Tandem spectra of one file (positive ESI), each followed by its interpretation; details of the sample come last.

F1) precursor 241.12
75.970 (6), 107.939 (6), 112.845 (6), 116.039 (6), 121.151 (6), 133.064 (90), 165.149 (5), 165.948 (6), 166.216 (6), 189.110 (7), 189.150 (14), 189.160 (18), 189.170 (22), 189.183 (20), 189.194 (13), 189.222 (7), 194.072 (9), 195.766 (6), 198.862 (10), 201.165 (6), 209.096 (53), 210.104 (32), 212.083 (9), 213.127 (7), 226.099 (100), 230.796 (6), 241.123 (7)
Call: No confident formula. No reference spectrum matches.

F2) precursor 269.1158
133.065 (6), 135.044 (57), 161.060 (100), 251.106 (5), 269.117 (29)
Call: No confident formula. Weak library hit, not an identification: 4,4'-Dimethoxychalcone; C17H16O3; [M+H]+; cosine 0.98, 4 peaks.

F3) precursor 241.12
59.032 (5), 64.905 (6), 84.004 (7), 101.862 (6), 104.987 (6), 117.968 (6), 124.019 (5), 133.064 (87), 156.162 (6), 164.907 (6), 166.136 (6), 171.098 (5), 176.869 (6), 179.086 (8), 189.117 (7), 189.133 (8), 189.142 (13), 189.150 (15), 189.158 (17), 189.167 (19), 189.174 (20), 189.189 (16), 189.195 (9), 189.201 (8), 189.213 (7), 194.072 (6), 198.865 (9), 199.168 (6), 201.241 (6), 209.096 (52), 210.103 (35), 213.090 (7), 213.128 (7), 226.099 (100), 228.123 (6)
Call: No confident formula. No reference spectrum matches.

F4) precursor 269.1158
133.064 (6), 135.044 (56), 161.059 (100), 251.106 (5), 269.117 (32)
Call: No confident formula. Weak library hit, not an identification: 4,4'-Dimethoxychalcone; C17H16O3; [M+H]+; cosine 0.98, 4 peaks.

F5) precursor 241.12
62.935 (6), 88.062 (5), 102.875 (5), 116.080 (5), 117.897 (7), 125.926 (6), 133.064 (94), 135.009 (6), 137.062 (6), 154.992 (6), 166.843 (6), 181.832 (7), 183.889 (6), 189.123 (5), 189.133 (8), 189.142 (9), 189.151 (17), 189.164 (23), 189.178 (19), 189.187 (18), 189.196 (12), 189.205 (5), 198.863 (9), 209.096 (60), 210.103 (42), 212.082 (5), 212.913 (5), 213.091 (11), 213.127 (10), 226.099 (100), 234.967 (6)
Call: No confident formula. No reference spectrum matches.

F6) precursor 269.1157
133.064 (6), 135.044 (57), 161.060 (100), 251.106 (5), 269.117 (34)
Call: No confident formula. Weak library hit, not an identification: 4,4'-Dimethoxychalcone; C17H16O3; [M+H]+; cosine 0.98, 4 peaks.

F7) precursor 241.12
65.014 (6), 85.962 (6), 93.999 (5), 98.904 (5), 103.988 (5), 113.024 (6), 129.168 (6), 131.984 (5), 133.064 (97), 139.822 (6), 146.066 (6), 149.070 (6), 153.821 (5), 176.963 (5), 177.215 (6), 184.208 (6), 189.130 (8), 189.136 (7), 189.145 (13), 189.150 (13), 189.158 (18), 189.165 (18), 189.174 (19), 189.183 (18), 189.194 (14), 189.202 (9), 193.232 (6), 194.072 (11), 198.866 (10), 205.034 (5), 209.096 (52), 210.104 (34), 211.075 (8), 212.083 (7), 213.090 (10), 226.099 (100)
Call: By mass alone: 113.024 C5H5O3+. No confident formula. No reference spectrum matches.

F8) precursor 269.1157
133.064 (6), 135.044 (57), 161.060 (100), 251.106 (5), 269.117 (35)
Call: No confident formula. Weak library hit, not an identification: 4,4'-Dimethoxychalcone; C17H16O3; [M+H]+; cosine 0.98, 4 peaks.

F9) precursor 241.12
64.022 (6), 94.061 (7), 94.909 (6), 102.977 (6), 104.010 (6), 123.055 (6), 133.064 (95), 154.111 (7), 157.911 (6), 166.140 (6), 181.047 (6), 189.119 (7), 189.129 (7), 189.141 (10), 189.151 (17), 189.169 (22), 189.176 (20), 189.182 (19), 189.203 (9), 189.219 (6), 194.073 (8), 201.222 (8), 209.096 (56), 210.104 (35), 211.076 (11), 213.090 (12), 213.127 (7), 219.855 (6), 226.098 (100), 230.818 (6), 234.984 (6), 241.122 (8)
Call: No confident formula. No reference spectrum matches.

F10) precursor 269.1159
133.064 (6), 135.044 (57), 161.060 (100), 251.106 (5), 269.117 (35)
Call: No confident formula. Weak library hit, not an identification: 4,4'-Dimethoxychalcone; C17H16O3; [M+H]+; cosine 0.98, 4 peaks.

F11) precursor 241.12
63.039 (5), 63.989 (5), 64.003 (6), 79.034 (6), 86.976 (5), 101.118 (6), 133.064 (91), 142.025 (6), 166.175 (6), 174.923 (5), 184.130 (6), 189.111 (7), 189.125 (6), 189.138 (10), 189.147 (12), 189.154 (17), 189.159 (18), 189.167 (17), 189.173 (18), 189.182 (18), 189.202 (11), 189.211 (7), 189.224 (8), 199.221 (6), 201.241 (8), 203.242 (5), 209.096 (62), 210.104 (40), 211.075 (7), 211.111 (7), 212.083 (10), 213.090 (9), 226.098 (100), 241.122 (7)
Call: No confident formula. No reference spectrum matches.

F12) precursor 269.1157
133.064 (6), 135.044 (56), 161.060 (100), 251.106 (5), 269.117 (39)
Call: No confident formula. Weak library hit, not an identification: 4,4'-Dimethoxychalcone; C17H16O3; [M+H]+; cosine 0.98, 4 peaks.

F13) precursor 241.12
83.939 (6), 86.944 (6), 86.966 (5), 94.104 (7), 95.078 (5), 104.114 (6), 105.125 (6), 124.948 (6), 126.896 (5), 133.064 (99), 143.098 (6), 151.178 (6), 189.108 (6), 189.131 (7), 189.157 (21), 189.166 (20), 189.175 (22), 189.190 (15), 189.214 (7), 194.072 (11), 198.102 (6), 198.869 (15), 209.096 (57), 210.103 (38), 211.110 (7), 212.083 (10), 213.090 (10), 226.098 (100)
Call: No confident formula. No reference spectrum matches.

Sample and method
MS platform: LTQ Orbitrap
Sample metadata: run type: standard; material: polyphenol standard compound; extract: 75% methanol with 0.1% formic acid
Title: MSn study of polyphenol standards
Accession: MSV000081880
